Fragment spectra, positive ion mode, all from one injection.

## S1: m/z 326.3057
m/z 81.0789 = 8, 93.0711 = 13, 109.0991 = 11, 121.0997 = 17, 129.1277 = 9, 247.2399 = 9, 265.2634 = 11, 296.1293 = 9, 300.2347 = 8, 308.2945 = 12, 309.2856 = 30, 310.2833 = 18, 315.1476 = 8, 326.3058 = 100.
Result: Ion formula C20H40NO2+; adduct and structure open. Retention time: 571 s.

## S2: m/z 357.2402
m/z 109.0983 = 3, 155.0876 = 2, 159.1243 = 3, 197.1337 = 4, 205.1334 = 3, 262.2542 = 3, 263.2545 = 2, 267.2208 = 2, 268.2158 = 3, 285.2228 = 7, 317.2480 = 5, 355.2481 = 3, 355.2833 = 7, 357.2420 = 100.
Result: Tentative composition C21H34NaO3+. Retention time: 572 s.

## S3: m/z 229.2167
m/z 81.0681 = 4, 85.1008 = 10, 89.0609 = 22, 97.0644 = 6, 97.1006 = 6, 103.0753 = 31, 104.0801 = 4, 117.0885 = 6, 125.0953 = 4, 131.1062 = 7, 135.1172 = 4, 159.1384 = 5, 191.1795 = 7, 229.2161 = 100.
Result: Ion formula C14H29O2+; adduct and structure open. This scan alone may not settle the call. Retention time: 573 s.

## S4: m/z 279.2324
m/z 81.0698 = 32 = C6H9+ (C12H22O2 lost), 83.0848 = 5 = C6H11+ (C12H20O2 lost), 95.0861 = 44 = C7H11+ (C11H20O2 lost), 96.0884 = 5, 97.1015 = 5 = C7H13+ (C11H18O2 lost), 109.1018 = 32 = C8H13+ (C10H18O2 lost), 123.1168 = 38 = C9H15+ (C9H16O2 lost), 137.1341 = 15, 151.1468 = 5, 187.1481 = 6, 223.1662 = 5, 243.2142 = 7, 261.2256 = 11, 279.2326 = 100 = precursor.
Result: Ion formula C18H31O2+; adduct and structure open. This scan alone may not settle the call. Estimated probability 0.98. Retention time: 573 s.

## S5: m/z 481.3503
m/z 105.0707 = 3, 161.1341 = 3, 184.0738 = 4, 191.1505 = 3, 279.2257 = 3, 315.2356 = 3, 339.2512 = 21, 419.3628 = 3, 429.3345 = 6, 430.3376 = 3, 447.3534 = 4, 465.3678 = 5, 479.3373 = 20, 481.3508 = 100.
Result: Tentative composition C26H50NaO6+. This scan alone may not settle the call. Retention time: 575 s.

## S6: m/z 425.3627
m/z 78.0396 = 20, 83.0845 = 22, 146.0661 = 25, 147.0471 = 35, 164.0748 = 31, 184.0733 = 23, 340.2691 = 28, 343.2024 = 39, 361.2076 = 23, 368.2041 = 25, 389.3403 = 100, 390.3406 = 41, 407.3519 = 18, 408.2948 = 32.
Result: Tentative composition C26H49O4+. Much of the strong signal is not assigned to this ion. Retention time: 577 s.

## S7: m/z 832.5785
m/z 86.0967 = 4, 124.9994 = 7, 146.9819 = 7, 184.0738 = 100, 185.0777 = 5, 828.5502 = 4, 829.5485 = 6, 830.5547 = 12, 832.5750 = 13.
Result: Tentative composition C46H82NNaO8P+. The selected precursor is its M+2 isotope peak. Estimated probability 0.58. Retention time: 578 s.

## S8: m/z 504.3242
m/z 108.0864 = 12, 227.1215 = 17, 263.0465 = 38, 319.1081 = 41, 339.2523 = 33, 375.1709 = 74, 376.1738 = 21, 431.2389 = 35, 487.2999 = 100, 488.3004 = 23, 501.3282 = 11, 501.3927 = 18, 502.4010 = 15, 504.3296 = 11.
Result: Tentative composition C29H47NO4P+. This ion alone may not settle the call. Retention time: 578 s.

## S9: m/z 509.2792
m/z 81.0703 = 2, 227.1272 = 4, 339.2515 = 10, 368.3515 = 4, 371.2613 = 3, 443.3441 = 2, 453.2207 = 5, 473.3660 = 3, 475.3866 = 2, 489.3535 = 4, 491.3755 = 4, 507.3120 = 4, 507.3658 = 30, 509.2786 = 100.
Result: Tentative composition C29H43NaO4P+. This ion alone may not settle the call. Retention time: 579 s.

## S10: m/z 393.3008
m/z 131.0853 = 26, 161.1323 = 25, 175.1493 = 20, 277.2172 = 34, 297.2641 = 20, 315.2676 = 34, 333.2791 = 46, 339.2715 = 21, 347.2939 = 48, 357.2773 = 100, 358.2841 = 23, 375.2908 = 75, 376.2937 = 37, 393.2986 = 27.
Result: Neutral losses: H2O to 375.2908, C2H4O2 to 333.2791. By mass alone: 161.1323 C12H17+, 131.0853 C10H11+. Retention time: 582 s.

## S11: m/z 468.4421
m/z 81.0714 = 5, 85.0656 = 3 = C5H9O+, 311.2958 = 28 = C20H39O2+ (C9H19NO lost), 312.3004 = 6, 328.3217 = 6 = C20H42NO2+ (C9H16O lost), 368.3515 = 36 = C23H46NO2+ (C6H12O lost), 369.3574 = 12, 391.3605 = 4, 403.3589 = 13, 415.3628 = 5, 431.3514 = 8, 433.3656 = 4, 449.3659 = 4, 468.4410 = 100 = precursor.
Result: Tentative composition C29H58NO3+. Estimated probability 0.84. Retention time: 582 s.

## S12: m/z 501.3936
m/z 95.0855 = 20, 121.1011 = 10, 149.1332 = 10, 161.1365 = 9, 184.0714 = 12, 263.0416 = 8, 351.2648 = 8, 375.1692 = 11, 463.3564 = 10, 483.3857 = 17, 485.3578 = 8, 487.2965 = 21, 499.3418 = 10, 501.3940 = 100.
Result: By mass alone: 149.1332 C11H17+, 121.1011 C9H13+, 95.0855 C7H11+. Retention time: 585 s.

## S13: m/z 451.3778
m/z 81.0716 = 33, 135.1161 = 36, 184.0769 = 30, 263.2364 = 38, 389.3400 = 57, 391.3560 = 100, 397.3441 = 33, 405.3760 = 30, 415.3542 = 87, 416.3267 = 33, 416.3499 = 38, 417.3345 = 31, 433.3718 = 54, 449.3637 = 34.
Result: Tentative composition C28H51O4+. This scan alone may not settle the call. Retention time: 585 s.

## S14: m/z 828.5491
m/z 86.0961 = 5 = C5H12N+, 124.9994 = 9, 146.9822 = 14 = C2H5NaO4P+, 184.0738 = 100, 185.0790 = 5, 645.4860 = 10, 646.4911 = 4, 828.5443 = 30 = precursor.
Result: Tentative composition C46H80NNaO8P+. Likely class: Glycerophospholipids. Estimated probability 0.89. Retention time: 586 s.

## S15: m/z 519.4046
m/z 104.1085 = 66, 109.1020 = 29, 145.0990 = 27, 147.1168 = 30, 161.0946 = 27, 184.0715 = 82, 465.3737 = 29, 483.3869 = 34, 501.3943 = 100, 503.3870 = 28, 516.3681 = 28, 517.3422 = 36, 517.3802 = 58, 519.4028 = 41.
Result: Neutral losses: H2O to 501.3943, 3 H2O to 465.3737. By mass alone: 147.1168 C11H15+, 109.1020 C8H13+. Retention time: 586 s.

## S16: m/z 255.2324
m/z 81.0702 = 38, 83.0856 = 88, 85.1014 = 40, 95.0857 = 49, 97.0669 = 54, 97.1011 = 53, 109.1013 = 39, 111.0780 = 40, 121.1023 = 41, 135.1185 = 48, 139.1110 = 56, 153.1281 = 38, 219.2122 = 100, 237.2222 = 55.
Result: Ion formula C16H31O2+; adduct and structure open. Retention time: 587 s.

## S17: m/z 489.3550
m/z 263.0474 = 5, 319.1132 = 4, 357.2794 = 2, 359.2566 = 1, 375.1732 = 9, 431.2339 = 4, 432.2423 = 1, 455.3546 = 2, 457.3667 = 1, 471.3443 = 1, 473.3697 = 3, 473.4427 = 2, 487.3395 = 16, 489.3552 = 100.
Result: Tentative composition C28H50NaO5+. This ion alone may not settle the call. Retention time: 589 s.

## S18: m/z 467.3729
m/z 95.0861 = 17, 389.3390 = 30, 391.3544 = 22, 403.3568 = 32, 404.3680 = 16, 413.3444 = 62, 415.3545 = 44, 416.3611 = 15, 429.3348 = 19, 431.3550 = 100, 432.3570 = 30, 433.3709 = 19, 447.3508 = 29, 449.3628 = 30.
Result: Tentative composition C28H51O5+. Retention time: 592 s.

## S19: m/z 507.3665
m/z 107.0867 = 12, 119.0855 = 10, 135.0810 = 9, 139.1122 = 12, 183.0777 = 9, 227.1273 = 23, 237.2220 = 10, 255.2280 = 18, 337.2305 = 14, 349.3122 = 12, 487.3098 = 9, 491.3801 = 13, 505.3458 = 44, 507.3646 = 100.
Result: By mass alone: 139.1122 C9H15O+, 135.0810 C9H11O+, 119.0855 C9H11+. Retention time: 593 s.

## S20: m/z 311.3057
m/z 83.0853 = 1 = C6H11+, 100.1116 = 6 = C6H14N+, 179.1798 = 1 = C13H23+ (C6H16N2O lost), 186.2223 = 10 = C12H28N+ (C7H11NO lost), 229.2276 = 24 = C13H29N2O+ (C6H10 lost), 230.2354 = 2, 309.2209 = 1, 309.2471 = 1, 311.3064 = 100 = precursor.
Result: Tentatively 1-cyclohexyl-3-dodecylurea, CCCCCCCCCCCCNC(=O)NC1CCCCC1 or a related isomer (C19H38N2O, [M+H]+). Likely class: Organic carbonic acids and derivatives. Estimated probability 0.66. Retention time: 593 s.
Possible structures for C19H38N2O [M+H]+ (probability): 1-cyclohexyl-3-dodecylurea, CCCCCCCCCCCCNC(=O)NC1CCCCC1 66% | not listed 34%

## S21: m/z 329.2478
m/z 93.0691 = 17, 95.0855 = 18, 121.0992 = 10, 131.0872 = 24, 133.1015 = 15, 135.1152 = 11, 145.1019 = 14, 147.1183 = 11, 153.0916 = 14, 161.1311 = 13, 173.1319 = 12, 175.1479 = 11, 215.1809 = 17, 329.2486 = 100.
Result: Ion formula C22H33O2+; adduct and structure open. This scan alone may not settle the call. Retention time: 595 s.

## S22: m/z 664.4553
m/z 124.9997 = 6 = C2H6O4P+, 184.0740 = 100 = C5H15NO4P+, 185.0787 = 4, 664.4556 = 45 = precursor.
Result: C34H67NO9P+; most likely C34H66NO9P as [M+H]+. No structure assigned. Likely class: Glycerophospholipids. Estimated probability 0.83. Retention time: 597 s.

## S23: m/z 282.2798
m/z 83.0857 = 12 = C6H11+ (C12H25NO lost), 95.0857 = 9 = C7H11+ (C11H25NO lost), 97.0638 = 5, 97.1020 = 7 = C7H13+ (C11H23NO lost), 111.0810 = 7 = C7H11O+ (C11H25N lost), 114.0918 = 6 = C6H12NO+ (C12H24 lost), 121.1017 = 8 = C9H13+ (C9H23NO lost), 128.1062 = 6, 142.1217 = 6, 149.1314 = 7, 156.1380 = 5 = C9H18NO+ (C9H18 lost), 247.2439 = 13, 265.2536 = 21 = C18H33O+ (NH3 lost), 282.2805 = 100 = precursor.
Result: C18H36NO+; most likely C18H35NO as [M+H]+. No structure assigned. Likely class: Fatty Acyls. Estimated probability 0.87. Retention time: 597 s.

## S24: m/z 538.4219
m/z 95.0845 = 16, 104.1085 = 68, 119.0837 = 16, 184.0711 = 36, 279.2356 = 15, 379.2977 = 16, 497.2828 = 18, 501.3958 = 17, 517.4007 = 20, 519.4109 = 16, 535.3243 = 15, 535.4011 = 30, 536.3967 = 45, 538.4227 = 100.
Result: Ion formula C28H61NO6P+; adduct and structure open. This scan alone may not settle the call. Retention time: 600 s.

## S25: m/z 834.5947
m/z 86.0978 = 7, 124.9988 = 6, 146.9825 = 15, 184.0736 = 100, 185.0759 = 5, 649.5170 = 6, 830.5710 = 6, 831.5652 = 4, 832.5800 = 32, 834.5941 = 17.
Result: Probably PC 40:7, C48H82NO8P, as [M+H]+. The selected precursor is its M+2 isotope peak. Estimated probability 0.78. Retention time: 601 s.

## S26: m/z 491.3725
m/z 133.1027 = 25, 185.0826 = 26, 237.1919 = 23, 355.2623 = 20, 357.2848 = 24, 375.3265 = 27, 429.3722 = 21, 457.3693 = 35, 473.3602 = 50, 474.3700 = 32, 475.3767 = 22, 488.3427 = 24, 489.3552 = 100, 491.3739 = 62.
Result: Tentative composition C30H51O5+. Retention time: 602 s.

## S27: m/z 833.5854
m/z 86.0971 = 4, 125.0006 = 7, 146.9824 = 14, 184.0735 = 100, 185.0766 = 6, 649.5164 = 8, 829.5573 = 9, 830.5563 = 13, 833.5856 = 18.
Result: Probably PC 40:7, C48H82NO8P, as [M+H]+. The selected precursor is its M+1 isotope peak. Estimated probability 0.74. Retention time: 603 s.

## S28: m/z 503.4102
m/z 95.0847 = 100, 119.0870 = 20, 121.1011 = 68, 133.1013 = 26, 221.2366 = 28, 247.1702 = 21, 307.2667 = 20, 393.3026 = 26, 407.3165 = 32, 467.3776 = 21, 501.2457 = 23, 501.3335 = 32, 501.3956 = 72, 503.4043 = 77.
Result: By mass alone: 133.1013 C10H13+, 121.1011 C9H13+. Retention time: 603 s.

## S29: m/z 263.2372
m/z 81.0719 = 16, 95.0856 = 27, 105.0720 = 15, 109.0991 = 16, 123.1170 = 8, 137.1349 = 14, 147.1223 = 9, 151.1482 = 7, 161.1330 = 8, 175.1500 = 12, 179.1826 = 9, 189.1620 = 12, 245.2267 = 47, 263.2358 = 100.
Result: Neutral losses: H2O to 245.2267. By mass alone: 161.1330 C12H17+, 151.1482 C11H19+, 123.1170 C9H15+, 95.0856 C7H11+. Retention time: 605 s.

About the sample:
Organism: Homo sapiens
MS platform: maXis 4G
Preparation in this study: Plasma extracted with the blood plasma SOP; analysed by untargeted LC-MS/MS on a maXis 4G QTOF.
Material: blood plasma
Clinical group: healthy
Dataset: Nobel twin study blood plasma
Accession: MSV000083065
